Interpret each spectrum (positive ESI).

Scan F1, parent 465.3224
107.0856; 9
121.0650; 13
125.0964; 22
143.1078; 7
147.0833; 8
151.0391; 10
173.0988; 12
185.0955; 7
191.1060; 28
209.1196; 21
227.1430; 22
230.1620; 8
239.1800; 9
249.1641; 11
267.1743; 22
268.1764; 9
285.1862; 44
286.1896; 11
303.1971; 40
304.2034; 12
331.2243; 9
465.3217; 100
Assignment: Low-mass fragments fit 143.1078 C8H15O2+, 125.0964 C8H13O+, 121.0650 C8H9O+, 107.0856 C8H11+. Formula: undetermined. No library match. Elutes at 2.7 min.

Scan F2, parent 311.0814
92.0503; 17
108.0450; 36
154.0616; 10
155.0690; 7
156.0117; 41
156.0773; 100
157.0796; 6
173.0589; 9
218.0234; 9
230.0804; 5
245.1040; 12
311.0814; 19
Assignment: [M+H]+ of C12H14N4O4S, probably Sulfadimethoxine, COc1cc(NS(=O)(=O)c2ccc(N)cc2)nc(OC)n1. Class: Benzene and substituted derivatives. Elutes at 2.9 min.
Fragment ions: 311.0814 C12H15N4O4S+ (precursor) | 245.1040 C12H13N4O2+ loss of H2O2S | 218.0234 C6H8N3O4S+ loss of C6H7N | 156.0773 C6H10N3O2+ | 156.0117 C6H6NO2S+ | 154.0616 C6H8N3O2+ | 108.0450 C6H6NO+ | 92.0503 C6H6N+
Candidates for C12H14N4O4S [M+H]+, with the chance of each: 0.79 Sulfadimethoxine, COc1cc(NS(=O)(=O)c2ccc(N)cc2)nc(OC)n1 | 0.09 sulphamoprine, COc1cc(OC)nc(NS(=O)(=O)c2ccc(N)cc2)n1 | 0.05 Sulfadoxine, COc1ncnc(NS(=O)(=O)c2ccc(N)cc2)c1OC | 0.07 other

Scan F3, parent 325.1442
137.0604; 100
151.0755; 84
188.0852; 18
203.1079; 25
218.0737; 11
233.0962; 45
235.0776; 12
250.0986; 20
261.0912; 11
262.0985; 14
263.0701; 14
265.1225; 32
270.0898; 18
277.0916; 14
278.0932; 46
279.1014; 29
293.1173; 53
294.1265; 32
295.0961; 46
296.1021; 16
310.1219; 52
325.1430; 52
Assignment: Low-mass fragments fit 137.0604 C8H9O2+. Formula: undetermined. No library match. Elutes at 2.9 min.

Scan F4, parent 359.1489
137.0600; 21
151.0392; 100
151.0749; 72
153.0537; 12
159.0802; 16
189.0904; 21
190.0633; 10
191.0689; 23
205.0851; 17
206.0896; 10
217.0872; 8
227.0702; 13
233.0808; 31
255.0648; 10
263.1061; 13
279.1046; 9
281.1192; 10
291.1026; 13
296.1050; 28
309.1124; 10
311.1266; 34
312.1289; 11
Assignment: Ion formula C20H23O6+; adduct and structure open. A better scan would help confirm this. Elutes at 3.0 min.

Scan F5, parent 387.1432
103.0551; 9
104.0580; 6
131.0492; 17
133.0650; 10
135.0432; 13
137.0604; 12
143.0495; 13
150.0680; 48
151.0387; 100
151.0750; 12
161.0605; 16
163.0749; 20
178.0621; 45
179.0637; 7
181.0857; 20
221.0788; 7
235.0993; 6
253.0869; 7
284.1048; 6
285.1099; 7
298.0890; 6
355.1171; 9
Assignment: Low-mass fragments fit 137.0604 C8H9O2+, 103.0551 C8H7+. Formula: undetermined. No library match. Elutes at 3.0 min.

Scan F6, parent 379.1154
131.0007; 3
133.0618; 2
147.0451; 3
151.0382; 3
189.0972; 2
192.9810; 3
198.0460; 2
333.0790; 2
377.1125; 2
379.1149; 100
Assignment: Tentative composition C20H20NaO6+. A better scan would help confirm this. Elutes at 3.0 min.

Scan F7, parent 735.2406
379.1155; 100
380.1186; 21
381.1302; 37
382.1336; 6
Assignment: Tentative composition C40H40NaO12+. Elutes at 3.0 min.

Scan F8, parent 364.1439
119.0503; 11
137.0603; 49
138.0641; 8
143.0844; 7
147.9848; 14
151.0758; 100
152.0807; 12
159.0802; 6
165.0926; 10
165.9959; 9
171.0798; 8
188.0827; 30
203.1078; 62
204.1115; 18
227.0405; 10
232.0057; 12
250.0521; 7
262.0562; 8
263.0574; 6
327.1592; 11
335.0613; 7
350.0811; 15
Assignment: Likely calcium adduct ion: CaC17H26NO5+. Elutes at 3.1 min.

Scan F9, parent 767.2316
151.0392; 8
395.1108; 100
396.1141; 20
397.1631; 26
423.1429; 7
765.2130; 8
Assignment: Tentative composition C40H40NaO14+. Elutes at 3.1 min.
Fragment ions: 423.1429 C22H24NaO7+ | 397.1631 C21H26NaO6+ | 395.1108 C20H20NaO7+ | 151.0392 C8H7O3+

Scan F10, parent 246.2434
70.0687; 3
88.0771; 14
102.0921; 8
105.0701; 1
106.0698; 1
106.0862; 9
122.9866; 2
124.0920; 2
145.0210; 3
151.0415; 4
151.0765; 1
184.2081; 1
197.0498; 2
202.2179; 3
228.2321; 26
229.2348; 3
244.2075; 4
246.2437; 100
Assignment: Ion formula C14H32NO2+; adduct and structure open. A better scan would help confirm this. Elutes at 3.1 min.

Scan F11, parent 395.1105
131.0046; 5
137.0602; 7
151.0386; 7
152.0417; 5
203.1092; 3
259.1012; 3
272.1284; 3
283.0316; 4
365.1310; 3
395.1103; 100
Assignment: Tentative composition C20H20NaO7+. A better scan would help confirm this. Elutes at 3.1 min.

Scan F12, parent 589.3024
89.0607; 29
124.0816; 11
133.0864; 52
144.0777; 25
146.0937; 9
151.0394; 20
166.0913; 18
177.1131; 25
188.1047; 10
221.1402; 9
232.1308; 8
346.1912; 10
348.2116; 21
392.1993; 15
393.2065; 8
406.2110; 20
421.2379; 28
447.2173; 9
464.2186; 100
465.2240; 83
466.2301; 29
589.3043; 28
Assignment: C33H41N4O6+; most likely C33H40N4O6 as [M+H]+. No structure assigned. Class: Tetrapyrroles and derivatives. A better scan would help confirm this. Elutes at 3.1 min.
Fragment ions: 589.3043 C33H41N4O6+ (precursor) | 464.2186 C26H30N3O5+ | 406.2110 C21H30N2O6+• | 392.1993 C23H26N3O3+ | 346.1912 C19H26N2O4+• | 232.1308 C9H18N3O4+ | 188.1047 C7H14N3O3+ | 151.0394 C8H7O3+ | 146.0937 C5H12N3O2+ | 144.0777 C5H10N3O2+
Candidates for C33H40N4O6 [M+H]+, with the chance of each: 0.25 C=CC1=C(C)C(CC2=NC(=Cc3[nH]c(CC4NC(=O)C(C)=C4CC)c(C)c3CCC(=O)O)C(CCC(=O)O)=C2C)NC1=O | 0.75 other

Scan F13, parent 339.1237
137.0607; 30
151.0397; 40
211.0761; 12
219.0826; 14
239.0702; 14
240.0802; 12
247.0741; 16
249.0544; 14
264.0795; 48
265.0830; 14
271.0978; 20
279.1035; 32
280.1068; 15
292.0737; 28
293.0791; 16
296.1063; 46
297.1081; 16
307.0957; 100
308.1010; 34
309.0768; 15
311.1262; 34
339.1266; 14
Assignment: Ion formula C20H19O5+; adduct and structure open. Elutes at 3.2 min.

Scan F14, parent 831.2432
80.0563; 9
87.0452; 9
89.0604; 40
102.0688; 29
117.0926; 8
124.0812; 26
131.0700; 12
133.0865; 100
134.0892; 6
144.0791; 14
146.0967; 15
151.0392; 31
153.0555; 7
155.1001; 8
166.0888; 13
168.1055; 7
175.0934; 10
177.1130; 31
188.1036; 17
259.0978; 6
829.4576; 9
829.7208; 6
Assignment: Low-mass fragments fit 153.0555 C8H9O3+, 146.0967 C10H12N+, 133.0865 C6H13O3+, 89.0604 C4H9O2+. Possible markers: 133.0865 (polyethylene glycol unit), 89.0604 (polyethylene glycol unit). Formula: undetermined. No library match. Elutes at 3.2 min.

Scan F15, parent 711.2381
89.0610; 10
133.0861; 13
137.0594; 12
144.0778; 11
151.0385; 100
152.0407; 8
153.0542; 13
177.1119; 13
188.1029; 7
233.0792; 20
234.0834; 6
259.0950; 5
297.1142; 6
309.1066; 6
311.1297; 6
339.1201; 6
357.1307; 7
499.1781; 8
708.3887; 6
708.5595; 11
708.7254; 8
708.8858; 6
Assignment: Low-mass fragments fit 144.0778 C5H10N3O2+, 133.0861 C6H13O3+. Formula: undetermined. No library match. Elutes at 3.3 min.

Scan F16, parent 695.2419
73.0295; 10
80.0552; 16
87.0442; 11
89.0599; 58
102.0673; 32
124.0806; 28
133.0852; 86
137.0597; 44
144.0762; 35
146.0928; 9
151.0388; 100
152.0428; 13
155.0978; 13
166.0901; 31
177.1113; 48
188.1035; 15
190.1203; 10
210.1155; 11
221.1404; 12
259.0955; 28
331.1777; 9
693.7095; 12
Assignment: Low-mass fragments fit 146.0928 C5H12N3O2+, 89.0599 C4H9O2+, 87.0442 C4H7O2+. Possible markers: 89.0599 (polyethylene glycol unit). Formula: undetermined. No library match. Elutes at 3.3 min.

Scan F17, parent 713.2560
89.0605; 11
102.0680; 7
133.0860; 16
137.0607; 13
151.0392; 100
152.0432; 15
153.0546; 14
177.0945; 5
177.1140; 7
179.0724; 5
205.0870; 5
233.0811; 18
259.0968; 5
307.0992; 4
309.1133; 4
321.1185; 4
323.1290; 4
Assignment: Low-mass fragments fit 151.0392 C8H7O3+, 137.0607 C8H9O2+, 89.0605 C4H9O2+. Formula: undetermined. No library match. Elutes at 3.3 min.

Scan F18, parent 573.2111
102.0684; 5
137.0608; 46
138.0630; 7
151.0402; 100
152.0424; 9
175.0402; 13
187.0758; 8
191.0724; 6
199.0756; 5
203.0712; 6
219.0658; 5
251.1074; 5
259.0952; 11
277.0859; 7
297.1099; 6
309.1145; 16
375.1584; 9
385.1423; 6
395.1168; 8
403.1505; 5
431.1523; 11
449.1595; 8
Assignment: Tentative composition C33H33O9+. Elutes at 3.4 min.
Fragment ions: 431.1523 C26H23O6+ | 309.1145 C19H17O4+ | 251.1074 C17H15O2+ | 219.0658 C12H11O4+ | 203.0712 C12H11O3+ | 199.0756 C13H11O2+ | 187.0758 C12H11O2+ | 175.0402 C10H7O3+ | 151.0402 C8H7O3+ | 137.0608 C8H9O2+

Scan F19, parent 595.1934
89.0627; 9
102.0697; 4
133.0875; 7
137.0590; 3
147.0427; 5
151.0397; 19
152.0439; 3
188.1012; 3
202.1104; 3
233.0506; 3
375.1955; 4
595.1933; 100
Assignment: Tentative composition C33H32NaO9+. This ion alone may not settle the call. Elutes at 3.4 min.

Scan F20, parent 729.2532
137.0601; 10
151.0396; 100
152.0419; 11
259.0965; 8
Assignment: C40H41O13+; most likely C40H40O13 as [M+H]+. No structure assigned. Elutes at 3.4 min.
Fragment ions: 151.0396 C8H7O3+ | 137.0601 C8H9O2+

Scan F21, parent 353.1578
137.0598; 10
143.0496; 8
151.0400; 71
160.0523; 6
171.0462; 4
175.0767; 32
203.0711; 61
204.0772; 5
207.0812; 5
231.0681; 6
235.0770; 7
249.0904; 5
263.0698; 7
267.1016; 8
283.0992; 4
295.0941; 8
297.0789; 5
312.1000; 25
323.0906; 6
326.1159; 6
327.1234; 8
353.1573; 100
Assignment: Likely calcium adduct ion: CaC16H29N2O2S+. Elutes at 3.6 min.

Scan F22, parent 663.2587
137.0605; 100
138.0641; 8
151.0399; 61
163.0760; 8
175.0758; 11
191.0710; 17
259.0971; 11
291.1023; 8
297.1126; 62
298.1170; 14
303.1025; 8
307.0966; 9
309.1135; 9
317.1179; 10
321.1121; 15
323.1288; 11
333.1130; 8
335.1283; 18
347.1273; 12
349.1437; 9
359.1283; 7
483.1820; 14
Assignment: Tentative composition C40H39O9+. Elutes at 3.6 min.
Fragment ions: 483.1820 C30H27O6+ | 359.1283 C23H19O4+ | 335.1283 C21H19O4+ | 333.1130 C21H17O4+ | 323.1288 C20H19O4+ | 317.1179 C21H17O3+ | 309.1135 C19H17O4+ | 303.1025 C20H15O3+ | 297.1126 C18H17O4+ | 291.1023 C19H15O3+ | 259.0971 C15H15O4+ | 191.0710 C11H11O3+ | 175.0758 C11H11O2+ | 163.0760 C10H11O2+ | 151.0399 C8H7O3+ | 137.0605 C8H9O2+
